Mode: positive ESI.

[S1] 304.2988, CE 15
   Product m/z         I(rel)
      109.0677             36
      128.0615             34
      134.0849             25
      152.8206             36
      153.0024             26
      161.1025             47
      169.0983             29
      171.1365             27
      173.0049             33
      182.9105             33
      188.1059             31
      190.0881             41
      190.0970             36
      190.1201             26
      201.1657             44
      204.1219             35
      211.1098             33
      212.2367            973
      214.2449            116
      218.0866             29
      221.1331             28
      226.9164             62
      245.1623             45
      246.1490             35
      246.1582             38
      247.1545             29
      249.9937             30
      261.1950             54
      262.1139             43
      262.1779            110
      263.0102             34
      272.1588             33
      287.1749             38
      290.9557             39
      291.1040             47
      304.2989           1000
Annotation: Tentatively Benzododecinium, CCCCCCCCCCCC[N+](C)(C)Cc1ccccc1 or a related isomer (C21H38N, [M]+). Likely class: Benzene and substituted derivatives. RT = 158 s.
Ranked candidates for C21H38N [M]+: Benzododecinium, CCCCCCCCCCCC[N+](C)(C)Cc1ccccc1: 57%; something else: 43%
Peak formulas, by exact mass: 304.2989 precursor; 212.2367 C14H30N+ loss of C7H8

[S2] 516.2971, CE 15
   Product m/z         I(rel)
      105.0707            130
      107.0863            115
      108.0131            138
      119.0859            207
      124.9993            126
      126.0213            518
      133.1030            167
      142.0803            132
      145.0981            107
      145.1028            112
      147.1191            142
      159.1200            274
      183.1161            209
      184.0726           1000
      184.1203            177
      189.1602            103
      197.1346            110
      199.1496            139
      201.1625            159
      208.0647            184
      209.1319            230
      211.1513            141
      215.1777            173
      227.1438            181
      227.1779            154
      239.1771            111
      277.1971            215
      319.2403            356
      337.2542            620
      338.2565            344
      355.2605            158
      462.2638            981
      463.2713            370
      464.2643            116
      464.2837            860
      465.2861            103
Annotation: Fragments with one fitting formula: 119.0859 C9H11+, 107.0863 C8H11+, 105.0707 C8H9+. Formula: undetermined. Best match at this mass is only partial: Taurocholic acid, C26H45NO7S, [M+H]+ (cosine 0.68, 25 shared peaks). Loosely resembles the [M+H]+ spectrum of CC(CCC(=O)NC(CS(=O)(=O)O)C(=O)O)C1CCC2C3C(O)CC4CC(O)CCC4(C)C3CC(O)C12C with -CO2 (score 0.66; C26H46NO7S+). RT = 163 s

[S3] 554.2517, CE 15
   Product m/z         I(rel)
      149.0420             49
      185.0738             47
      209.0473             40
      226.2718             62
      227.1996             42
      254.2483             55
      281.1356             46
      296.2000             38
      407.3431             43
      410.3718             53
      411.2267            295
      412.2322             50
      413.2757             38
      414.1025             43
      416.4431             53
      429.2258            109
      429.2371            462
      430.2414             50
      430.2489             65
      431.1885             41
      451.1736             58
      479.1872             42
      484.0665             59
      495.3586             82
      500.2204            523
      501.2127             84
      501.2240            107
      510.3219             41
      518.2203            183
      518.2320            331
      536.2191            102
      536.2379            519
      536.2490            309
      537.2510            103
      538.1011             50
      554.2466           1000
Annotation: Precursor loses 2 H2O to 518.2320, 3 H2O to 500.2204. Tentative formulas, best first: C27H41NO9P+ (71% of fragment height). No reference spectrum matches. RT = 165 s

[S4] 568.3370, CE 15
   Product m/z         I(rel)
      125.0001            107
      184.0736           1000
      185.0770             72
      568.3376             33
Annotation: Likely the lipid LPC 22:6 (C30H50NO7P, [M+H]+). RT = 169 s.
Peak formulas, by exact mass: 568.3376 precursor; 184.0736 C5H15NO4P+; 125.0001 C2H6O4P+

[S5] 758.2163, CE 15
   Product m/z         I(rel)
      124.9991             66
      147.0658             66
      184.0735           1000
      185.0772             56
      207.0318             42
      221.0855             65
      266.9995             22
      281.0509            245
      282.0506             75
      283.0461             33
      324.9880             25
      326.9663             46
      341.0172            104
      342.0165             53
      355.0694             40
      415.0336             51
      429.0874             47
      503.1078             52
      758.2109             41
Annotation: Likely siloxane background ion. The spectrum may be mixed. RT = 173 s

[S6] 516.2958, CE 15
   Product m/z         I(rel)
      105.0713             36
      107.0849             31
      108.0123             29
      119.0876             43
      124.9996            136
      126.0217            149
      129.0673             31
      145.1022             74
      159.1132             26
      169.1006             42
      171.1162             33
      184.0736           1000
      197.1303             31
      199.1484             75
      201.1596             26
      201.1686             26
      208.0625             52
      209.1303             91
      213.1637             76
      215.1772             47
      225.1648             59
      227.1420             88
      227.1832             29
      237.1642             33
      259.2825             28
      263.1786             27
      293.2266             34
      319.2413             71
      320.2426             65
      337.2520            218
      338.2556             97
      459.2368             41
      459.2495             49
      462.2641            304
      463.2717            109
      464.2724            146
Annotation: Precursor loses 3 H2O to 462.2641. Fragments with one fitting formula: 145.1022 C11H13+. Formula: undetermined. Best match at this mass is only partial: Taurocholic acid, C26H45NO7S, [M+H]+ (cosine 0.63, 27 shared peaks). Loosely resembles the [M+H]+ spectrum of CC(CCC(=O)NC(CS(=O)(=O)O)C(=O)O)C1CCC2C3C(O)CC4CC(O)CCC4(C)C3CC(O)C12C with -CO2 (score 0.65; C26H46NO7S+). RT = 178 s

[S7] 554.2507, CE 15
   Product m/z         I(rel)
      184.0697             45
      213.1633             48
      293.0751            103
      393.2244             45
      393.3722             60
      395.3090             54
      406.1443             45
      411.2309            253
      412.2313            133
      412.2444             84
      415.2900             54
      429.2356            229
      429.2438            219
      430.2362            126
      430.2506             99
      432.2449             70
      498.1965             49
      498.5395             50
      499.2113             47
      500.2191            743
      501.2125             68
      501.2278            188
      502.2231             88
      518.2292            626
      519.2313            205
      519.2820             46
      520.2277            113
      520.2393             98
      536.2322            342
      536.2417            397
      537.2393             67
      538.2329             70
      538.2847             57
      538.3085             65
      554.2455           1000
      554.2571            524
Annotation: Precursor loses H2O to 536.2417, 3 H2O to 500.2191. Formula: undetermined. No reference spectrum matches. RT = 182 s

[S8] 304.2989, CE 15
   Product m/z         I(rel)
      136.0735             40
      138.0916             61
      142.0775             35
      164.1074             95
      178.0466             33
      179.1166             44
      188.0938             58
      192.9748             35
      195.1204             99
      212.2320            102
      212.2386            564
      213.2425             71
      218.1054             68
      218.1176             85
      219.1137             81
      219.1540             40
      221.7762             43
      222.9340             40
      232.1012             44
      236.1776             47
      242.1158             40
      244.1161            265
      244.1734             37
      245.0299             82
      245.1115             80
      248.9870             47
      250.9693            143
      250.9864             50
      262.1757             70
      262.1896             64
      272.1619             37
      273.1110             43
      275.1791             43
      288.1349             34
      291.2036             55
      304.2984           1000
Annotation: Ion formula probably C21H38N+. RT = 191 s

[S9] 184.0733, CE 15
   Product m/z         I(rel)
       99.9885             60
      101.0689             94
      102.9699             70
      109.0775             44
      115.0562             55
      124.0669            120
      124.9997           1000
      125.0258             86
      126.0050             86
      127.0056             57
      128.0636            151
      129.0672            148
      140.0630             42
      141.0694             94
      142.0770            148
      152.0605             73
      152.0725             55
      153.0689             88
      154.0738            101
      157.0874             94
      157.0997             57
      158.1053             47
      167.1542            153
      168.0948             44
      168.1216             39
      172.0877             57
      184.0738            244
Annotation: Ion formula probably C5H15NO4P+. This scan alone may not settle the call. RT = 194 s.
Ranked candidates for C5H14NO4P [M+H]+: Phosphocholine, C[N+](C)(C)CCOP(=O)([O-])O: 18%; something else: 82%
Peak formulas, by exact mass: 184.0738 precursor; 124.9997 C2H6O4P+ loss of C3H9N

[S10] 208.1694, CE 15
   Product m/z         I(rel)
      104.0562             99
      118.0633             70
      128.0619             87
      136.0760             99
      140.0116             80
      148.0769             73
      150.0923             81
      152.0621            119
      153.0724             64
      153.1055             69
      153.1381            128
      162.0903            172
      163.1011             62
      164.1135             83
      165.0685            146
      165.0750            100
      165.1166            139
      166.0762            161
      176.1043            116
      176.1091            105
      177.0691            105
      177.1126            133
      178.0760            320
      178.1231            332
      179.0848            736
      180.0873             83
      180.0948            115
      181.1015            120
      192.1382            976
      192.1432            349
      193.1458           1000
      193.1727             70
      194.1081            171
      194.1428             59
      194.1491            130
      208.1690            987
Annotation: Ion formula probably C13H22NO+. RT = 196 s

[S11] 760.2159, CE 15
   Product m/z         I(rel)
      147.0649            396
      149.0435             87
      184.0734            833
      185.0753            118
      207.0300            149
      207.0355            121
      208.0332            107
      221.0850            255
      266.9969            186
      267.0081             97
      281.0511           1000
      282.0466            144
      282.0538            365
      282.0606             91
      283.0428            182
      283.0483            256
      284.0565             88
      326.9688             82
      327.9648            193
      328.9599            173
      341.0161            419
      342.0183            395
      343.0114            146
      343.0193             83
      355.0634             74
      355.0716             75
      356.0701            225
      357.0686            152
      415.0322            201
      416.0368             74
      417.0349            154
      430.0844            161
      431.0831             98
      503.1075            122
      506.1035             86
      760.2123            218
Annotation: Likely siloxane background ion. This scan alone may not settle the call. RT = 208 s

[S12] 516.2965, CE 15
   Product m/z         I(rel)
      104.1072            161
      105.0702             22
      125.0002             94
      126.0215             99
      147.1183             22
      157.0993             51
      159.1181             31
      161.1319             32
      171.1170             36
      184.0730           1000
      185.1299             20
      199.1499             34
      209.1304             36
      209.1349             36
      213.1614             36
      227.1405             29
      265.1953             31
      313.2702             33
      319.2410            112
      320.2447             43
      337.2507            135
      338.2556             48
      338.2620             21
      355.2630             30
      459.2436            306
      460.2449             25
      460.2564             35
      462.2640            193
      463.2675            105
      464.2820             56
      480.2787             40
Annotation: Fragments with one fitting formula: 104.1072 C5H14NO+. Often a marker: 104.1072 (choline); isomers are possible. Formula: undetermined. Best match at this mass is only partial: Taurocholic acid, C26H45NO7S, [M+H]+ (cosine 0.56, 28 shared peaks). RT = 211 s

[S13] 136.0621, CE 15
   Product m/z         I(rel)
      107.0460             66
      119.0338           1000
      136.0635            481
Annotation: Ion formula C5H6N5+; adduct and structure open. This scan alone may not settle the call. RT = 217 s

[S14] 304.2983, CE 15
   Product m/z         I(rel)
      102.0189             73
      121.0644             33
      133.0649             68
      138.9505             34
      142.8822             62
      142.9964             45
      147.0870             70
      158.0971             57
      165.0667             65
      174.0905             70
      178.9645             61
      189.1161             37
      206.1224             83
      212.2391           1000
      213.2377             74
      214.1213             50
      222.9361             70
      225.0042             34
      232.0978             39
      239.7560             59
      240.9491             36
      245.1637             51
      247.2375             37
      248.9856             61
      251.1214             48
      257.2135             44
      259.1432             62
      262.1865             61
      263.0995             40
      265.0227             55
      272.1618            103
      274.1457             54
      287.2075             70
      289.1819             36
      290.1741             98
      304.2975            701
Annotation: Fragments with one fitting formula: 102.0189 C3H4NO3+. Tentative formulas, best first: C21H38N+ (21% of fragment height). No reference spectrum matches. RT = 225 s

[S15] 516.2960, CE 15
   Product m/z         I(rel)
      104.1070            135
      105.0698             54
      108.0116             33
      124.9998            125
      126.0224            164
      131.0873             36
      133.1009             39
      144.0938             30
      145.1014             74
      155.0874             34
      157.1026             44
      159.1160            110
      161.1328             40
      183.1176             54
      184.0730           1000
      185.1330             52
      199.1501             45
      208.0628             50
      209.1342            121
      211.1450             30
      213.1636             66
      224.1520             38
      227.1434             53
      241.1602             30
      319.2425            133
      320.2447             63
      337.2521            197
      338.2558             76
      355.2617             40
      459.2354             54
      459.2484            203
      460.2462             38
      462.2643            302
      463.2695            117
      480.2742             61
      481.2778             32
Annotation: Precursor loses 3 H2O to 462.2643. Fragments with one fitting formula: 145.1014 C11H13+, 105.0698 C8H9+, 104.1070 C5H14NO+. Formula: undetermined. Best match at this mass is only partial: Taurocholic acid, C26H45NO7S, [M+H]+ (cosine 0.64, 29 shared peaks). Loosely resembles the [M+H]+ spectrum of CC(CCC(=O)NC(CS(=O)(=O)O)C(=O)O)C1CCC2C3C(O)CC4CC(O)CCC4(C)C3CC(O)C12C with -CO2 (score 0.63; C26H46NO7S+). RT = 228 s

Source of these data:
Mass spectrometer: Waters SYNAPT G2-S
